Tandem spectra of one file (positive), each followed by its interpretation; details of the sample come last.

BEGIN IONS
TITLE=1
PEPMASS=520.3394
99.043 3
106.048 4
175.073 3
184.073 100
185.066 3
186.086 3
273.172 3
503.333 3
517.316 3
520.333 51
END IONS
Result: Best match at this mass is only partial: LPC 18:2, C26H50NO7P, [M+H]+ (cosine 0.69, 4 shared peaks). Retention 338 s.

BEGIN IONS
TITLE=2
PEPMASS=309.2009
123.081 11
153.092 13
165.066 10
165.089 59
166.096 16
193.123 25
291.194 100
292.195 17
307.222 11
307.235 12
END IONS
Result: C18H29O4+; most likely C18H28O4 as [M+H]+. No structure assigned. A better scan would help confirm this. Retention 351 s.
Peaks: 291.194 C18H27O3+; 193.123 C12H17O2+; 153.092 C9H13O2+; 123.081 C8H11O+

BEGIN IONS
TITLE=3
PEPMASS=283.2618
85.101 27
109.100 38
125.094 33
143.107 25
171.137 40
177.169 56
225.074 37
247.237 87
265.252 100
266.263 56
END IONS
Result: Tentative composition C18H35O2+. Retention 383 s.

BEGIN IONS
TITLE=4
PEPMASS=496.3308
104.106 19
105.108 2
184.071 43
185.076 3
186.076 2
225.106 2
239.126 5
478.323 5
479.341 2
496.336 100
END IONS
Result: Composition C24H51NO7P+; not identified further. Retention 355 s.

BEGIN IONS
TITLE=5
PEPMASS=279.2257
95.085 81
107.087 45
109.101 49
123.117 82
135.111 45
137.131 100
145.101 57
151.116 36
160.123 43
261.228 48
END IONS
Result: Tentative formulas, best first: C13H31N2O4+ (56% of fragment height). Retention 356 s.

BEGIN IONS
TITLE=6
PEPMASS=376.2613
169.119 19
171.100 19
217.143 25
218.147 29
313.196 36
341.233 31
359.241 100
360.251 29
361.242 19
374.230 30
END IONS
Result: Mass differences fit NH3 to 359.241. Retention 348 s.

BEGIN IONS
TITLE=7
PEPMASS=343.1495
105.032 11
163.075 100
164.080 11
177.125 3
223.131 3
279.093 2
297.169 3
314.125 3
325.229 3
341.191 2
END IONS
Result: [M+H]+ of C20H22O5; a weak lead is Di(propylene glycol) dibenzoate, CC(COCC(C)OC(=O)c1ccccc1)OC(=O)c1ccccc1 or something close to it. A better scan would help confirm this. Retention 357 s.
Peaks: 163.075 C10H11O2+
Candidates for C20H22O5 [M+H]+, with the chance of each: Di(propylene glycol) dibenzoate, CC(COCC(C)OC(=O)c1ccccc1)OC(=O)c1ccccc1 (0.28); 2-(2-benzoyloxypropoxy)propyl benzoate, CC(COC(=O)c1ccccc1)OCC(C)OC(=O)c1ccccc1 (0.03); not listed (0.69)

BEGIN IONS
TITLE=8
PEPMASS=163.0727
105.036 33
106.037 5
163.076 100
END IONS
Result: Composition C10H11O2+; not identified further. A better scan would help confirm this. Retention 364 s.

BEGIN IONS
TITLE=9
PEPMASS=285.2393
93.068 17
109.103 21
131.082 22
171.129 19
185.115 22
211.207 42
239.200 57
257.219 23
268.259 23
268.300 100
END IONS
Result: Tentative composition C17H33O3+. Another ion of the same compound would help confirm this. Much of the strong signal is not assigned to this ion. Retention 352 s.

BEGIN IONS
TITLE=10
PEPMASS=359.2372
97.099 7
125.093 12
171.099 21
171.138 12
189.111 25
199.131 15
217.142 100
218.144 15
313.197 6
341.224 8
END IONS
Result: Unknown. Retention 347 s.

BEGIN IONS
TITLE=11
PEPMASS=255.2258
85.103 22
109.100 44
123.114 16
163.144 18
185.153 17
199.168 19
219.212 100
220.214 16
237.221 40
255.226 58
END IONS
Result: Not annotated. Retention 346 s.

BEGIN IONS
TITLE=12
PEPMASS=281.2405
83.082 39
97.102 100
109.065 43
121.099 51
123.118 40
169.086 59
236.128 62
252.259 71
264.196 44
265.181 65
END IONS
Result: No annotation. Retention 333 s.

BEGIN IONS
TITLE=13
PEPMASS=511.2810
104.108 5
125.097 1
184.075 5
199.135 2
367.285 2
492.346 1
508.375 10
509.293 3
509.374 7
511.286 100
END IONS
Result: Fragments with one fitting formula: 104.108 C5H14NO+. Possible markers: 104.108 (choline). Retention 373 s.

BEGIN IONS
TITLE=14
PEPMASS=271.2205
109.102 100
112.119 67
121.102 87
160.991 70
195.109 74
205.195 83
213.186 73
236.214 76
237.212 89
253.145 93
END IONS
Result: Fragments with one fitting formula: 121.102 C9H13+, 109.102 C8H13+. Retention 358 s.

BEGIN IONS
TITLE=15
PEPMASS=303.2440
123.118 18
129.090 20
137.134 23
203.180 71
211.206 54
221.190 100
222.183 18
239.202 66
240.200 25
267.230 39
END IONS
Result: Fragments with one fitting formula: 137.134 C10H17+, 123.118 C9H15+. Retention 353 s.

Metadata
Species: Mus musculus
Acquired on: maXis
Preparation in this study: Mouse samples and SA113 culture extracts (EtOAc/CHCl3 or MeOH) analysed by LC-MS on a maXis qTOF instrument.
Study design: Mice with atopic dermatitis model samples grouped G1 to G4 were analysed by LC-MS, alongside cultures of Staphylococcus aureus SA113 extracted with different solvents. Blanks and a standard mix were run for quality control.
Sample metadata: group: G3
Study: Staphylococcus aureus SA113 - Mice atopic dermatitis experiments
Accession: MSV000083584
